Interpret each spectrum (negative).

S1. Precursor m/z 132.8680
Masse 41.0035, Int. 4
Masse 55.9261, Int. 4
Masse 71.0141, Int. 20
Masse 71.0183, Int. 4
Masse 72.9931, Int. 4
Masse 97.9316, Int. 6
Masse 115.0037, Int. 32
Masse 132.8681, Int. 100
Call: Unknown. The spectrum may be mixed. tR 688 s. CE 77.

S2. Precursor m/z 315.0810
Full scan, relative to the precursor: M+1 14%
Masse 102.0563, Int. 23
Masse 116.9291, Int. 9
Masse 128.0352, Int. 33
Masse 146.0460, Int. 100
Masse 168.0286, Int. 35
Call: No confident match or formula. tR 689 s. CE 77.

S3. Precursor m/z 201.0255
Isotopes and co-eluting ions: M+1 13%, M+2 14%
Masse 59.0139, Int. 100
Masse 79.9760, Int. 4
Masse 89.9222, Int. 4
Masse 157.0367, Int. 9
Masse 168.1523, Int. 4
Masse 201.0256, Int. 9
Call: Tentative formulas, best first: C5H13O4S2- (score 0.16, explains 63%). tR 691 s. CE 77.

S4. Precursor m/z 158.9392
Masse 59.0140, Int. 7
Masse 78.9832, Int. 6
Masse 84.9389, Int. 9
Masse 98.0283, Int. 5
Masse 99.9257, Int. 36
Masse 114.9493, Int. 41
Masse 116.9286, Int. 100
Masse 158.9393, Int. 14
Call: Reads as inorganic or metal-containing ion. tR 688 s. CE 77.

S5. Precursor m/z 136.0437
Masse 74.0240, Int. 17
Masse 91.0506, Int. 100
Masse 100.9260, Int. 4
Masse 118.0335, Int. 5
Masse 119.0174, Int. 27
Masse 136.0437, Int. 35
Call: Ion formula probably C4H10NO2S-. tR 691 s. CE 77.

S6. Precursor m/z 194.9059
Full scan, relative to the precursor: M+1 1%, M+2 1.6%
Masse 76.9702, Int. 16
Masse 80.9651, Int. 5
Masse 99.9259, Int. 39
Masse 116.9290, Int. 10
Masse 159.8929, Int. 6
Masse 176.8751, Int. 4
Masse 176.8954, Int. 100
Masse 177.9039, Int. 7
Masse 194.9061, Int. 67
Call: Reads as inorganic or metal-containing ion. tR 689 s. CE 77.

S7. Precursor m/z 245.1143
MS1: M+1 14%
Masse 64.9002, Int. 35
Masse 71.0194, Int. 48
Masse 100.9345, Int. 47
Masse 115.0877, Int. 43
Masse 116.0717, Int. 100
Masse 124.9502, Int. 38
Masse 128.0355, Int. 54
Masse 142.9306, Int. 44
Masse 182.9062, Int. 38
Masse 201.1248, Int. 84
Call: Likely formula C10H18N2O5 ([M-H]-, ion C10H17N2O5-). Class: Carboxylic acids and derivatives. tR 690 s. CE 77.
Peak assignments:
- 115.0877 C5H11N2O- (C5H6O4 lost)
- 116.0717 C5H10NO2- (C5H7NO3 lost)
- 128.0355 C5H6NO3- (C5H11NO2 lost)
- 201.1248 C9H17N2O3- (CO2 lost)
Possible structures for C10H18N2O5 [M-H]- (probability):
- gamma-glutamylvaline, CC(C)C(NC(=O)CCC(N)C(=O)O)C(=O)O (0.20)
- Val-Glu, CC(C)C(N)C(=O)NC(CCC(=O)O)C(=O)O (0.07)
- H-glu-val-oh, CC(C)C(NC(=O)C(N)CCC(=O)O)C(=O)O (0.04)
- something else (0.69)

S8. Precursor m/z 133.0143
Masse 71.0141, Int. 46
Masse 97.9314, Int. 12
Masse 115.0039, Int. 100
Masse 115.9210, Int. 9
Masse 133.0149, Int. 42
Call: Ion formula C4H5O5-; adduct and structure open. A better scan would help confirm this. The spectrum may be mixed. tR 686 s. CE 77.
Peak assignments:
- 71.0141 C3H3O2- (CH2O3 lost)
- 115.0039 C4H3O4- (H2O lost)
- 133.0149 C4H5O5- (precursor)

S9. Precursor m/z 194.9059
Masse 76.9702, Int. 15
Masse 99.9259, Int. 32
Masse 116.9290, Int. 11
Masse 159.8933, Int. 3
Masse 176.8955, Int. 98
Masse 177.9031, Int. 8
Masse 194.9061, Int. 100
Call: Reads as inorganic or metal-containing ion. tR 692 s. CE 77.

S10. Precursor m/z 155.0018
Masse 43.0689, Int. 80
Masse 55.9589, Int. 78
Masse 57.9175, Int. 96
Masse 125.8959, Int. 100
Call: Reads as inorganic or metal-containing ion. tR 692 s. CE 77.

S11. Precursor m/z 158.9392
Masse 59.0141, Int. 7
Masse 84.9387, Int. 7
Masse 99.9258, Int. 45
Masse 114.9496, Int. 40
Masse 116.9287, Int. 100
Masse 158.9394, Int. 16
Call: Reads as inorganic or metal-containing ion. tR 692 s. CE 77.

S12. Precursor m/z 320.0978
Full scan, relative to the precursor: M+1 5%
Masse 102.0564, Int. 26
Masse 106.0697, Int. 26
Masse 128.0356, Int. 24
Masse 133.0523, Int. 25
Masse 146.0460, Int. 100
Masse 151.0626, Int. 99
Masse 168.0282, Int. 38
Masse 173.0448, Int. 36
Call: Reads as magnesium adduct ion (MgC12H16N4O5-). tR 689 s. CE 77.

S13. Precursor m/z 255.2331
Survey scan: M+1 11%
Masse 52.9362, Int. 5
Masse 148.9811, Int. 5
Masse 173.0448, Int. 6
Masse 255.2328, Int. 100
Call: Ion formula probably C16H31O2-. tR 691 s. CE 77.

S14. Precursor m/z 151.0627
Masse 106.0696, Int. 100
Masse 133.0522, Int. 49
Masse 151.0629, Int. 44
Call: Ion formula probably C6H7N4O-. A better scan would help confirm this. Some main peaks are unassigned, so the spectrum may be mixed. tR 687 s. CE 77.

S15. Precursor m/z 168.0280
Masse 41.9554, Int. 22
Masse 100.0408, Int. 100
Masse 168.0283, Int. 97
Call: Reads as salt cluster ion (C5H7NO4Na-). A better scan would help confirm this. tR 688 s. CE 77.

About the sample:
Species: Escherichia coli
Mass spectrometer: Thermo Orbitrap Exploris 240
This injection: time: 2 h; dose: 4x MIC; strain: clinical isolate; material: bacterial cell pellet
Study: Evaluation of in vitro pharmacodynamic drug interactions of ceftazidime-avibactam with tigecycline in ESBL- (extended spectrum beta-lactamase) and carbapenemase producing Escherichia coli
